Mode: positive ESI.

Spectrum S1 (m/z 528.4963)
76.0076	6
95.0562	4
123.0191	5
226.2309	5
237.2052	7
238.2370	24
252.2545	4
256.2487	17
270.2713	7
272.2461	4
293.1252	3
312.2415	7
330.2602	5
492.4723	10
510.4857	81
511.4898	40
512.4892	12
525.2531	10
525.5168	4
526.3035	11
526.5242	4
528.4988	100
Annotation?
Precursor loses 2 H2O to 492.4723. Fragments with one fitting formula: 123.0191 C5H3N2O2+. Eluted at 9.0 min.

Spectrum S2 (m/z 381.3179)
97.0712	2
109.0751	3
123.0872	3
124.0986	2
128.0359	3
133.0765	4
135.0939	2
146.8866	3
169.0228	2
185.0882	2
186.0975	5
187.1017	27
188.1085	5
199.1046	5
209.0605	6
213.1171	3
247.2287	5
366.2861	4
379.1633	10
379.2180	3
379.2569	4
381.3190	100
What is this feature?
Fragments with one fitting formula: 133.0765 C8H9N2+. Eluted at 9.0 min.

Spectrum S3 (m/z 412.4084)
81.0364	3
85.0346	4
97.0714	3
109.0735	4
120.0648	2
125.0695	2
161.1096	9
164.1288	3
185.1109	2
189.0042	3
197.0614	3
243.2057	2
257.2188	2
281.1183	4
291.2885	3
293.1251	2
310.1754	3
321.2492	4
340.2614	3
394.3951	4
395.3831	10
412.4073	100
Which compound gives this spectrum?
Precursor loses H2O to 394.3951. Fragments with one fitting formula: 164.1288 C7H18NO3+, 120.0648 C4H10NO3+. Eluted at 9.1 min.

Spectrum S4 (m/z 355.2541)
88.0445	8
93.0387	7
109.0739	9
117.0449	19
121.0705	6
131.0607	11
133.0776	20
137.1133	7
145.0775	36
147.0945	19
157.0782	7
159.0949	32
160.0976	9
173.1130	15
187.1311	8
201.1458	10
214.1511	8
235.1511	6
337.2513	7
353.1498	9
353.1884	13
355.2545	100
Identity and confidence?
Fragments with one fitting formula: 131.0607 C8H7N2+, 117.0449 C7H5N2+. Eluted at 9.1 min.

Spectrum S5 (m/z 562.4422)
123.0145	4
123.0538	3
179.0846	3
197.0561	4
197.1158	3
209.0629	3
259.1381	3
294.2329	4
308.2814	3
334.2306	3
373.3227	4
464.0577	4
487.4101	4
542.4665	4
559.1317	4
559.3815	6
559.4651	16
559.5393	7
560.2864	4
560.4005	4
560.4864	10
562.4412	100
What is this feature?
No confident match or formula. Eluted at 9.2 min.

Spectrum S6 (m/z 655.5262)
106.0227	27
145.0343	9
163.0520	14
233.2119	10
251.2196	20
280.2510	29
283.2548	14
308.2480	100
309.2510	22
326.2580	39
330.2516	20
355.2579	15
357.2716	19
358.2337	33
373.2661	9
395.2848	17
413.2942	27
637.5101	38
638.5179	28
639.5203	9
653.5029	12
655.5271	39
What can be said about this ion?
Precursor loses H2O to 637.5101. Eluted at 9.3 min.

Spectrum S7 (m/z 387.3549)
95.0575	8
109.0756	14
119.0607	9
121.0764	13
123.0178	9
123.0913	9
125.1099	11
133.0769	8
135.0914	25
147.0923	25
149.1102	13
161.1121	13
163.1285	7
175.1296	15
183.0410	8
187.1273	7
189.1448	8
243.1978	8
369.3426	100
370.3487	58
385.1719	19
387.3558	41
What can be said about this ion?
Precursor loses H2O to 369.3426. Fragments with one fitting formula: 135.0914 C8H11N2+, 123.0913 C7H11N2+, 121.0764 C7H9N2+, 119.0607 C7H7N2+, 109.0756 C6H9N2+. Eluted at 9.4 min.

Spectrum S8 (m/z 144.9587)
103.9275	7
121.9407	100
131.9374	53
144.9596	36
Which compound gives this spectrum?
Likely inorganic or metal-containing ion. Confidence 0.80. Eluted at 9.5 min.

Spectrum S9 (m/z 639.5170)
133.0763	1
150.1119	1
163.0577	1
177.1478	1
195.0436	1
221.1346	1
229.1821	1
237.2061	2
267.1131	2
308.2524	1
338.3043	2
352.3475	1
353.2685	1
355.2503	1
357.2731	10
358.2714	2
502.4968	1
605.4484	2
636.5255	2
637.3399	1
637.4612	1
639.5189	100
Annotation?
Fragments with one fitting formula: 150.1119 C6H16NO3+, 133.0763 C8H9N2+. Eluted at 9.5 min.

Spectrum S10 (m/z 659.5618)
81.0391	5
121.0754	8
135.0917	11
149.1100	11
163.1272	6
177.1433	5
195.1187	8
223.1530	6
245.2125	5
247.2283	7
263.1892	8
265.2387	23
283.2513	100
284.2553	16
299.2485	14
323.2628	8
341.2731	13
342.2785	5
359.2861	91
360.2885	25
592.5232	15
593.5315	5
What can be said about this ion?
Fragments with one fitting formula: 135.0917 C8H11N2+, 121.0754 C7H9N2+. Eluted at 9.5 min.

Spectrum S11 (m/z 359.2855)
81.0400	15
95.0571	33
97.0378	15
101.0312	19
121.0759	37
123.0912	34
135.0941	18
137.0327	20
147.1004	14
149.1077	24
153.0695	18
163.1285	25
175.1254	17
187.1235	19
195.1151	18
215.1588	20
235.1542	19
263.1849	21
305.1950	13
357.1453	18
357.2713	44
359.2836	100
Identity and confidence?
Fragments with one fitting formula: 149.1077 C9H13N2+, 123.0912 C7H11N2+, 121.0759 C7H9N2+. Eluted at 9.6 min.

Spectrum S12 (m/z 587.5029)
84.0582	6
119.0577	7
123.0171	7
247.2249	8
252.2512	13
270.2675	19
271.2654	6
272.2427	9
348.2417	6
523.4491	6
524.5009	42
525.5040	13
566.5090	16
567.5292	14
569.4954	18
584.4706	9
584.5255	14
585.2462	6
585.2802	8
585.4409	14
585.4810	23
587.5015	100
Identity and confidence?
Formula candidates: C33H67N2O6+ (score 0.49, explains 34%). Eluted at 9.6 min.

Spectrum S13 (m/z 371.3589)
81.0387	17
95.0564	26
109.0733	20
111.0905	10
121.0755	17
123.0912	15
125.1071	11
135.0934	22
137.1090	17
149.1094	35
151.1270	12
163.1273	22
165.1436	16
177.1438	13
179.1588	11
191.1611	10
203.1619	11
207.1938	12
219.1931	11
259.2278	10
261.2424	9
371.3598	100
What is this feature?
Fragments with one fitting formula: 125.1071 C7H13N2+, 123.0912 C7H11N2+, 121.0755 C7H9N2+. Eluted at 9.7 min.

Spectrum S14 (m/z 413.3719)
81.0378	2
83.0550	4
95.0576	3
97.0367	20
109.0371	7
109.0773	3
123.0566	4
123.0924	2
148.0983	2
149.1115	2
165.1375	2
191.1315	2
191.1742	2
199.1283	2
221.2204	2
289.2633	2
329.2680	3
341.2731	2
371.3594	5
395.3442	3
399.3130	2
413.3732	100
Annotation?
Precursor loses C2H2O to 371.3594. Fragments with one fitting formula: 123.0924 C7H11N2+. Eluted at 9.7 min.

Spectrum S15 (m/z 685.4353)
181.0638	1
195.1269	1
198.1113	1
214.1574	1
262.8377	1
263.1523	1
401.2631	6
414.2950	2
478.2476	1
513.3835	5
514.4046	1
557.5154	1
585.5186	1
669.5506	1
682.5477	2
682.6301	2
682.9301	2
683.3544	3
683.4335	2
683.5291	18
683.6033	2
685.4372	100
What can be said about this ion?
Best ion formula, uncertain: C42H63NaO4P+. This ion alone may not settle the call. Eluted at 9.9 min.

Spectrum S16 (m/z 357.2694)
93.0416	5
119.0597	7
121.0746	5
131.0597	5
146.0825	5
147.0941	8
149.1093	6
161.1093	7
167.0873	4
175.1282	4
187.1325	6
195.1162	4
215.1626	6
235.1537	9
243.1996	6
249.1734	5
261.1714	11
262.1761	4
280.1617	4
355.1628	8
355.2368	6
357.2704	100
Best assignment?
Fragments with one fitting formula: 131.0597 C8H7N2+, 119.0597 C7H7N2+. Eluted at 10.0 min.

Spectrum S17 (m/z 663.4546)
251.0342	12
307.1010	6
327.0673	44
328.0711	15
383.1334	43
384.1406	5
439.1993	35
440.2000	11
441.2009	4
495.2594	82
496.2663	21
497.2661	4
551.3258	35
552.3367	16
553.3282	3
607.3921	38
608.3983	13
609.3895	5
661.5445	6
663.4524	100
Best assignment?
Composition C42H64O4P+; not identified further. This scan alone may not settle the call. Eluted at 10.0 min.

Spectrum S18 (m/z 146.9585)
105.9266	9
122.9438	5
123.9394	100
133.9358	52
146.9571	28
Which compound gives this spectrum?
Likely inorganic or metal-containing ion. Confidence 0.80. Eluted at 10.1 min.

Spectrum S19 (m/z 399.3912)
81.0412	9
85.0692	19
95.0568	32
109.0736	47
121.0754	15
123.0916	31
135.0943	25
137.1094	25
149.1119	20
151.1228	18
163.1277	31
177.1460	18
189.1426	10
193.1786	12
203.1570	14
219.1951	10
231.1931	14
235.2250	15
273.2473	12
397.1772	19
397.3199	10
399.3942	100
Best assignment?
Fragments with one fitting formula: 151.1228 C9H15N2+, 123.0916 C7H11N2+, 121.0754 C7H9N2+. Eluted at 10.3 min.

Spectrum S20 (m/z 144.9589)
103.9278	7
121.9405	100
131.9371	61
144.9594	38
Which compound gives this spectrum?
Likely inorganic or metal-containing ion. Confidence 0.80. Eluted at 10.3 min.

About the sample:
Organism: Homo sapiens
Mass spectrometer: maXis
Run details: treatment: storage in 95% ethanol; material: feces on swab
Data set: 20200205 FecalKit LCMS Evaluation
Tags: fecal, swabs
Repository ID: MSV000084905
